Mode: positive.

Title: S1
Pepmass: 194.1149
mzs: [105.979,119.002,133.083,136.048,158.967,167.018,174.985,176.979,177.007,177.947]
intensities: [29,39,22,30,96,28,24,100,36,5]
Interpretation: Reads as inorganic or metal-containing ion. This scan alone may not settle the call. Eluted at 52 s.

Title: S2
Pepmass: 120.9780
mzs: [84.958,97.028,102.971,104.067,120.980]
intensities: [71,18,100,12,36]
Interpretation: Reads as inorganic or metal-containing ion. This scan alone may not settle the call. Eluted at 57 s.

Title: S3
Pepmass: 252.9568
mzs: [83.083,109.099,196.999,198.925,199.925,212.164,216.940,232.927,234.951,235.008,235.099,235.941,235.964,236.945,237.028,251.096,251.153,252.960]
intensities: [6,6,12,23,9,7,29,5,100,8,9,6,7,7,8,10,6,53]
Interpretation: Reads as inorganic or metal-containing ion. Eluted at 89 s.

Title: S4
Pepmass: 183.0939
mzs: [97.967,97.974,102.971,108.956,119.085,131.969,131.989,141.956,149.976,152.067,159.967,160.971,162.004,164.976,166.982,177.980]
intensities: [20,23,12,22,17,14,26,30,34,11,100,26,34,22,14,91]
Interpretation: Reads as inorganic or metal-containing ion. This scan alone may not settle the call. Eluted at 92 s.

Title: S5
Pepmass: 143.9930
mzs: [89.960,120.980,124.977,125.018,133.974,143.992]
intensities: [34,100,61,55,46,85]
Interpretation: Reads as inorganic or metal-containing ion. This scan alone may not settle the call. Eluted at 97 s.

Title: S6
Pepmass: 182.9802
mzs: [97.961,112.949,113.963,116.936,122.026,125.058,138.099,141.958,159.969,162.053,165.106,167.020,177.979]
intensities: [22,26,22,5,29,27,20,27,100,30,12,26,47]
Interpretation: Reads as inorganic or metal-containing ion. This scan alone may not settle the call. Eluted at 112 s.

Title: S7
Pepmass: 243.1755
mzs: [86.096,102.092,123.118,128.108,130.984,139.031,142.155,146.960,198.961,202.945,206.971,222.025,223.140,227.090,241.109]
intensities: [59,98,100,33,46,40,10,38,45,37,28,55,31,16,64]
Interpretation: Low-mass fragments fit 123.118 C9H15+. Formula: undetermined. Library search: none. Eluted at 123 s.

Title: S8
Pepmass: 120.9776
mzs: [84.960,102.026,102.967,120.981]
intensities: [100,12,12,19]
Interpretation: Reads as inorganic or metal-containing ion. This scan alone may not settle the call. Eluted at 126 s.

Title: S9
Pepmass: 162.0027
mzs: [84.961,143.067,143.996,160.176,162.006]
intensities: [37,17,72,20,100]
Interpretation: Reads as inorganic or metal-containing ion. This scan alone may not settle the call. Eluted at 128 s.

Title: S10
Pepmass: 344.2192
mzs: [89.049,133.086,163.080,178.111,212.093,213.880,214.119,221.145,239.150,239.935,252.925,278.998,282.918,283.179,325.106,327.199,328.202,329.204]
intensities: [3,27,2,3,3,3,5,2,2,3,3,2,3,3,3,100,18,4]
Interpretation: Ranked ion formulas (unconfirmed): C21H30NO3+ 0.09. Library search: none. Eluted at 137 s.

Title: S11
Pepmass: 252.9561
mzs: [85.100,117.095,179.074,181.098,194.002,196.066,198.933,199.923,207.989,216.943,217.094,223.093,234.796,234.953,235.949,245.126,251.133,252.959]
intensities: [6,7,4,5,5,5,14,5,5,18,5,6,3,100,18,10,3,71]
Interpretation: Reads as inorganic or metal-containing ion. Eluted at 147 s.

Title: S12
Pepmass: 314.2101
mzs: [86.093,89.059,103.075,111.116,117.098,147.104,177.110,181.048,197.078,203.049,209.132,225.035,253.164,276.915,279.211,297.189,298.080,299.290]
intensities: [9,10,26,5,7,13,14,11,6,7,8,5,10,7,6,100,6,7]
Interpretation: Low-mass fragments fit 111.116 C8H15+, 89.059 C4H9O2+. Formula: undetermined. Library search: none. Eluted at 148 s.

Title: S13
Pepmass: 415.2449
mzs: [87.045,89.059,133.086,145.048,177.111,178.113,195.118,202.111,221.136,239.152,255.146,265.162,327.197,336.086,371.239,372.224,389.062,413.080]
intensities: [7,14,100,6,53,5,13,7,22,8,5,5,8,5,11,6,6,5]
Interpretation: Low-mass fragments fit 89.059 C4H9O2+, 87.045 C4H7O2+. Formula: undetermined. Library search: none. Eluted at 154 s.

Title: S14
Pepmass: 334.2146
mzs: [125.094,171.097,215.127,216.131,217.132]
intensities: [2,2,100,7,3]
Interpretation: Ranked ion formulas (unconfirmed): C15H32N3O3S+ 0.20. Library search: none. Eluted at 156 s.

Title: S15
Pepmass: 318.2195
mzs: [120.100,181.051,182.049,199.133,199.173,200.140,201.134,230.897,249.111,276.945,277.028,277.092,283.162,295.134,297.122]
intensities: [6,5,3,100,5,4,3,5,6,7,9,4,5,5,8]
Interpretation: Ranked ion formulas (unconfirmed): C16H33NO3P+ 0.13. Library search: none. Eluted at 161 s.

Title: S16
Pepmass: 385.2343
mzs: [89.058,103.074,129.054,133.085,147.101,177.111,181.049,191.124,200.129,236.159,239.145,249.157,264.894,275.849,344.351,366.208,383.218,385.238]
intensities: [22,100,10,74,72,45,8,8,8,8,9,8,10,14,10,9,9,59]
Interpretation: Low-mass fragments fit 89.058 C4H9O2+. Often a marker: 89.058 (polyethylene glycol unit); isomers are possible. Ranked ion formulas (unconfirmed): C19H33N2O6+ 0.10. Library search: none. Eluted at 165 s.

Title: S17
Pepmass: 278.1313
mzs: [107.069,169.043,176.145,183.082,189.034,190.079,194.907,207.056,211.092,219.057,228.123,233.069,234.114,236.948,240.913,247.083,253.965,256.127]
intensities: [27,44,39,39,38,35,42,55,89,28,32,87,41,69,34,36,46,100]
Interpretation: Losses from the precursor: C3H9N to 219.057. Low-mass fragments fit 107.069 C4H11O3+. Formula: undetermined. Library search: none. Eluted at 183 s.

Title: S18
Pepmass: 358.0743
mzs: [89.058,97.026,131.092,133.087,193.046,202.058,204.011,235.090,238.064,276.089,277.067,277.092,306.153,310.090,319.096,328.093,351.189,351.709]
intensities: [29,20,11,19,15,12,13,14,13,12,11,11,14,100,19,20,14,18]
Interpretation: Low-mass fragments fit 89.058 C4H9O2+. Often a marker: 89.058 (polyethylene glycol unit); isomers are possible. Formula: undetermined. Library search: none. Eluted at 185 s.

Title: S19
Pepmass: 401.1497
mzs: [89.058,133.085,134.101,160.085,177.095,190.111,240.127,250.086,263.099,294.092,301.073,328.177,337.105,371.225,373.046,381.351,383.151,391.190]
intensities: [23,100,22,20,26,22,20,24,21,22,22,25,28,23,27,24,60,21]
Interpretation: Low-mass fragments fit 89.058 C4H9O2+. Often a marker: 89.058 (polyethylene glycol unit); isomers are possible. Formula: undetermined. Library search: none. Eluted at 186 s.

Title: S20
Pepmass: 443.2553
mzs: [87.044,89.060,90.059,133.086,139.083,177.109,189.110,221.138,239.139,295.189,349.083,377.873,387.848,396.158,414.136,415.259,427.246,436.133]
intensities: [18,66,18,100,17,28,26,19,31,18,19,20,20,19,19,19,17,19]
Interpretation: Losses from the precursor: CO to 415.259. Low-mass fragments fit 89.060 C4H9O2+, 87.044 C4H7O2+. Often a marker: 89.060 (polyethylene glycol unit); isomers are possible. Formula: undetermined. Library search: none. Eluted at 192 s.

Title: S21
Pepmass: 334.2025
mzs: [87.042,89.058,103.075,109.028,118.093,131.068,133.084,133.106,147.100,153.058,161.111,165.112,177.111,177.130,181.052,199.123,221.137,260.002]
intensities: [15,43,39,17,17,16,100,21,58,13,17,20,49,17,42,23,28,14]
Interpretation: Low-mass fragments fit 89.058 C4H9O2+. Often a marker: 89.058 (polyethylene glycol unit); isomers are possible. Formula: undetermined. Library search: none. Eluted at 196 s.

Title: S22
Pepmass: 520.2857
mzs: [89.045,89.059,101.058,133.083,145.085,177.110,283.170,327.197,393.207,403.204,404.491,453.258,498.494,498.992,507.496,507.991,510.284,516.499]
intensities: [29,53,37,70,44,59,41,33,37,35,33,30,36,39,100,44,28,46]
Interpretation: Low-mass fragments fit 89.059 C4H9O2+. Often a marker: 89.059 (polyethylene glycol unit); isomers are possible. Formula: undetermined. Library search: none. Eluted at 200 s.

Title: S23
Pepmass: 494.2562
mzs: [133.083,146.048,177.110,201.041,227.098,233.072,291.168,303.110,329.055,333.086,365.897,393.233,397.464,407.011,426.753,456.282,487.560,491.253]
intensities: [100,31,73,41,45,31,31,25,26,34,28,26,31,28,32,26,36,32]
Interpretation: Ion formula probably C20H41NNaO11+. Another ion of the same compound would help confirm this. Some main peaks are unassigned, so the spectrum may be mixed. Eluted at 204 s.

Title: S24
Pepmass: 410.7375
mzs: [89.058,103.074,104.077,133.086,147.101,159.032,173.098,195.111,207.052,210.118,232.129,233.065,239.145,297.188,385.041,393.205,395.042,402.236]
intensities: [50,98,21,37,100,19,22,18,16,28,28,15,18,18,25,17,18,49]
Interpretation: Low-mass fragments fit 89.058 C4H9O2+. Often a marker: 89.058 (polyethylene glycol unit); isomers are possible. Formula: undetermined. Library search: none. Eluted at 205 s.

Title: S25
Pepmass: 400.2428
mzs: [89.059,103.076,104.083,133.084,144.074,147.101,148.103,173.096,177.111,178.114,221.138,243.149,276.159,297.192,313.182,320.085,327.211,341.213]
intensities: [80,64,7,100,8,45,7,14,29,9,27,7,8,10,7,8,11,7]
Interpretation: Low-mass fragments fit 104.083 C3H10N3O+, 89.059 C4H9O2+. Often a marker: 89.059 (polyethylene glycol unit); isomers are possible. Formula: undetermined. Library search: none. Eluted at 205 s.

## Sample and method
Source: Homo sapiens
Instrument: maXis
Study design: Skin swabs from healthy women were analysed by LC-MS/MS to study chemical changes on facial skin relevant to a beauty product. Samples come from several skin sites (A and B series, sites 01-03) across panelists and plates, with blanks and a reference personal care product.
Run details: extract: ethanol-water 1:1; method: C18 reverse phase, ESI positive, maXis; material: facial skin swab; clinical group: healthy
Data set: Shiseido skin samples
Tags: skin, beauty products
